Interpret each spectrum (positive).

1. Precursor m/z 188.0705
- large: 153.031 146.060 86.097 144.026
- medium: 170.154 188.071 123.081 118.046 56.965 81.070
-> Tentative composition C11H10NO2+. RT 60 s.

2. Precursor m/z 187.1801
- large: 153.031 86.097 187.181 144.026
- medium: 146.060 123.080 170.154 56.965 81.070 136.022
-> C10H23N2O+; most likely C10H22N2O as [M+H]+. No structure assigned. Much of the strong signal is not assigned to this ion. RT 61 s.

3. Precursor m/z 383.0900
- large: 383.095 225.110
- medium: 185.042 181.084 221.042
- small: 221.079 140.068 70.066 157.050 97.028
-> Low-mass fragments fit 97.028 C5H5O2+, 70.066 C4H8N+. RT 62 s.

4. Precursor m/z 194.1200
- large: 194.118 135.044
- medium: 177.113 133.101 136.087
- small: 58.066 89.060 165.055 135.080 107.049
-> Low-mass fragments fit 89.060 C4H9O2+, 58.066 C3H8N+. Possible markers: 89.060 (polyethylene glycol unit). RT 62 s.

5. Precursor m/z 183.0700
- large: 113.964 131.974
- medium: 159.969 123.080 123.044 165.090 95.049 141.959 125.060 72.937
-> Low-mass fragments fit 123.080 C8H11O+. RT 62 s.

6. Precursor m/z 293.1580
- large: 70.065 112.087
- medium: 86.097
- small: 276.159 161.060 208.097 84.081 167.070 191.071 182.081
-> Low-mass fragments fit 112.087 C5H10N3+, 86.097 C5H12N+, 84.081 C5H10N+, 70.065 C4H8N+. Possible markers: 70.065 (proline immonium). RT 64 s.

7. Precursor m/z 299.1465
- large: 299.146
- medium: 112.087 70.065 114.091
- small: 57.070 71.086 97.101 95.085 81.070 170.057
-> Low-mass fragments fit 114.091 C6H12NO+, 112.087 C5H10N3+, 97.101 C7H13+, 95.085 C7H11+, 81.070 C6H9+, 71.086 C5H11+, 70.065 C4H8N+, 57.070 C4H9+. Possible markers: 70.065 (proline immonium). Formula candidates: C11H19N6O4+ (91% of fragment height). RT 64 s.

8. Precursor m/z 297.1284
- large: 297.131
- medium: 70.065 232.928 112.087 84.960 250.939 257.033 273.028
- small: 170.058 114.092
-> Low-mass fragments fit 114.092 C6H12NO+, 112.087 C5H10N3+, 70.065 C4H8N+. Possible markers: 70.065 (proline immonium). RT 65 s.

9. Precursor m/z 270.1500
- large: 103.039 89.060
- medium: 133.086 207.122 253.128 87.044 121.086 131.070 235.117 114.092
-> Tentative composition C17H20NO2+. This spectrum alone may not be enough to confirm it. Much of the strong signal is not assigned to this ion. RT 65 s.

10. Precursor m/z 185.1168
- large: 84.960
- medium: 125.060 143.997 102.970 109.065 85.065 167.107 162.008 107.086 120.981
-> C10H17O3+; most likely C10H16O3 as [M+H]+. No structure assigned. Much of the strong signal is not assigned to this ion. RT 66 s.

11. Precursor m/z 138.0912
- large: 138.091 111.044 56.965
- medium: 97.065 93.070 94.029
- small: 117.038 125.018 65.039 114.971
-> C8H12NO+; most likely C8H11NO as [M+H]+. No structure assigned. RT 67 s.

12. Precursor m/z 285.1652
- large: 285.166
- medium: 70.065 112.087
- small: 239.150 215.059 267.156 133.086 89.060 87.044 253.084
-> Mass differences fit H2O to 267.156. Low-mass fragments fit 112.087 C5H10N3+, 89.060 C4H9O2+, 87.044 C4H7O2+, 70.065 C4H8N+. Possible markers: 89.060 (polyethylene glycol unit), 70.065 (proline immonium). RT 67 s.

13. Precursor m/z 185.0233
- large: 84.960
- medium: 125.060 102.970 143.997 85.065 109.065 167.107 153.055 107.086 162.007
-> Likely calcium adduct ion: CaC6H8N3Na+. (p = 0.73). RT 67 s.

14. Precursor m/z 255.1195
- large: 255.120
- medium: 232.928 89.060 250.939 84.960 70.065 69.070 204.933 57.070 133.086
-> Low-mass fragments fit 89.060 C4H9O2+, 69.070 C5H9+, 57.070 C4H9+. Possible markers: 89.060 (polyethylene glycol unit). RT 67 s.

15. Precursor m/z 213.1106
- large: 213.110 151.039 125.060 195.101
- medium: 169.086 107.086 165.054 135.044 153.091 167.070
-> Mass differences fit H2O to 195.101. Low-mass fragments fit 125.060 C7H9O2+, 107.086 C8H11+. RT 68 s.

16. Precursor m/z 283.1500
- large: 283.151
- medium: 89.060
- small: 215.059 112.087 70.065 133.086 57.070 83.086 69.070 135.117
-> Low-mass fragments fit 112.087 C5H10N3+, 89.060 C4H9O2+, 83.086 C6H11+, 70.065 C4H8N+, 69.070 C5H9+, 57.070 C4H9+. Possible markers: 89.060 (polyethylene glycol unit), 70.065 (proline immonium). RT 68 s.

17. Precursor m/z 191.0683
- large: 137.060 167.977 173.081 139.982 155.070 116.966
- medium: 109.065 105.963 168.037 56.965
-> Tentative composition C9H12NaO3+. This ion alone may not settle the call. Much of the strong signal is not assigned to this ion. RT 69 s.

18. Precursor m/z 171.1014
- large: 139.039 89.071 111.044 [C6H7O2+ loss of C3H8O]
- medium: 72.045 148.977 55.055 [C4H7+] 107.086 [C8H11+ loss of CH2O2 + H2O] 83.086 [C6H11+ loss of C3H4O3] 153.091 [C9H13O2+ loss of H2O] 125.060 [C7H9O2+ loss of C2H6O]
-> C9H15O3+; most likely C9H14O3 as [M+H]+. No structure assigned. (p = 0.86). RT 70 s.
Structure candidates for C9H14O3 [M+H]+, most likely first: 4-hydroxybut-2-enyl 2-methylbut-2-enoate, CC=C(C)C(=O)OCC=CCO, p=13%; something else, p=87%

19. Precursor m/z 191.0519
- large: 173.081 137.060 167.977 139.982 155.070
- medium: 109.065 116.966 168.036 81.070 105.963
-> No annotation. RT 70 s.

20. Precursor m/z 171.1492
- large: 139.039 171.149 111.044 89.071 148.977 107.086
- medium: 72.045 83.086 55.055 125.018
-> Tentative composition C9H19N2O+. RT 70 s.

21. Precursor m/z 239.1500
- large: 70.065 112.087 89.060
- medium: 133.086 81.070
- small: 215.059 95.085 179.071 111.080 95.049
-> Low-mass fragments fit 112.087 C5H10N3+, 95.085 C7H11+, 89.060 C4H9O2+, 70.065 C4H8N+. Possible markers: 89.060 (polyethylene glycol unit), 70.065 (proline immonium). RT 71 s.

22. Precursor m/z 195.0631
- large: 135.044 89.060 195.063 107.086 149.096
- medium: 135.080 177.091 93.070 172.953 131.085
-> Low-mass fragments fit 93.070 C7H9+, 89.060 C4H9O2+. Possible markers: 89.060 (polyethylene glycol unit). RT 71 s.

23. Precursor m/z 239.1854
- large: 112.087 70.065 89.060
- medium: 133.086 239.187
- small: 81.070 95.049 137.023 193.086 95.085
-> Low-mass fragments fit 112.087 C5H10N3+, 70.065 C4H8N+. Possible markers: 70.065 (proline immonium). RT 73 s.

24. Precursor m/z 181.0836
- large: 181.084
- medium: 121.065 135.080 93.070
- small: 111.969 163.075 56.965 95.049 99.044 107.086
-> Tentative composition C8H14NaO3+. This spectrum alone may not be enough to confirm it. RT 74 s.

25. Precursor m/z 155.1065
- large: 113.964 67.055 [C5H7+ loss of C4H8O2] 131.974 97.065 [C6H9O+ loss of C3H6O] 95.049 [C6H7O+ loss of C3H8O] 155.107 [precursor] 72.937 95.086 [C7H11+ loss of C2H4O2] 81.070 [C6H9+ loss of C3H6O2] 109.065 [C7H9O+ loss of C2H6O]
-> C9H15O2+; most likely C9H14O2 as [M+H]+. No structure assigned. (p = 0.84). RT 75 s.

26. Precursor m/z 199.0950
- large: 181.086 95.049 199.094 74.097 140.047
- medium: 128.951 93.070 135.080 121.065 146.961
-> Mass differences fit CH2O2 + H2O to 135.080. Low-mass fragments fit 121.065 C8H9O+, 95.049 C6H7O+, 93.070 C7H9+. RT 75 s.

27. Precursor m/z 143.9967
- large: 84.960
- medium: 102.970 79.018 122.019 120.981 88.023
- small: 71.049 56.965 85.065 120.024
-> Low-mass fragments fit 79.018 C5H3O+. RT 76 s.

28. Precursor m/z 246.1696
- large: 183.102 [C10H15O3+ loss of C2H9NO]
- medium: 165.091 [C10H13O2+ loss of C2H11NO2] 151.076 [C9H11O2+ loss of C3H13NO2] 211.097 124.087 193.087 137.060 149.096 [C10H13O+ loss of C2H11NO3] 125.096 109.065 [C7H9O+]
-> Tentative composition C12H24NO4+. (p = 0.88). RT 77 s.

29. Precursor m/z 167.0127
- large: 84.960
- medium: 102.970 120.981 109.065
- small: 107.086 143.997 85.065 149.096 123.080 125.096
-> Likely inorganic or metal-containing ion. (p = 0.80). RT 77 s.

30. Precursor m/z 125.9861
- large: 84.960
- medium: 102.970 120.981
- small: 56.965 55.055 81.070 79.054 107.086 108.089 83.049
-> Likely calcium adduct ion: CaC3H4NO2+. (p = 0.65). RT 77 s.

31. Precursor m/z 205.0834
- large: 147.042 [C7H8NaO2+ loss of C3H6O] 205.083 [precursor]
- medium: 163.941 169.086 [C9H13O3+ loss of CHNa]
- small: 123.080 [C8H11O+ loss of C2H3NaO2] 151.075 [C9H11O2+ loss of CH3NaO] 81.070 [C6H9+] 128.951 137.059 [C8H9O2+ loss of C2H5NaO] 84.960
-> Tentative composition C10H14NaO3+. (p = 0.78). RT 77 s.

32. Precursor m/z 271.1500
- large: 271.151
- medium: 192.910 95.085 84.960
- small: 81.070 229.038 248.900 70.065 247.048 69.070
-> Low-mass fragments fit 95.085 C7H11+, 81.070 C6H9+, 70.065 C4H8N+, 69.070 C5H9+. Possible markers: 70.065 (proline immonium). RT 78 s.

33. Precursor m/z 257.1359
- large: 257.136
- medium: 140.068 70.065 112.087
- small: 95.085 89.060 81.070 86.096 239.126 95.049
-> Mass differences fit H2O to 239.126. Low-mass fragments fit 112.087 C5H10N3+, 95.085 C7H11+, 89.060 C4H9O2+, 86.096 C5H12N+, 81.070 C6H9+, 70.065 C4H8N+. Possible markers: 89.060 (polyethylene glycol unit), 86.096 (leucine or isoleucine immonium), 70.065 (proline immonium). RT 79 s.

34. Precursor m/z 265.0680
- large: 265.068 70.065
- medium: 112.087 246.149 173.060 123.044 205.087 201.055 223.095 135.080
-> Low-mass fragments fit 112.087 C5H10N3+, 70.065 C4H8N+. Possible markers: 70.065 (proline immonium). RT 80 s.

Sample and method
Organism or sample type: Homo sapiens
Mass spectrometer: Q Exactive
Study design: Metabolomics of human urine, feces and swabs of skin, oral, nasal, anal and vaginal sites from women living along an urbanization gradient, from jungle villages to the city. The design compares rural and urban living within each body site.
Sample metadata: extract: ethanol-water (9:1); clinical group: healthy; method: C18 positive ESI, Q Exactive; material: anal region
Dataset: Amerindians UrbanizationGradient
Repository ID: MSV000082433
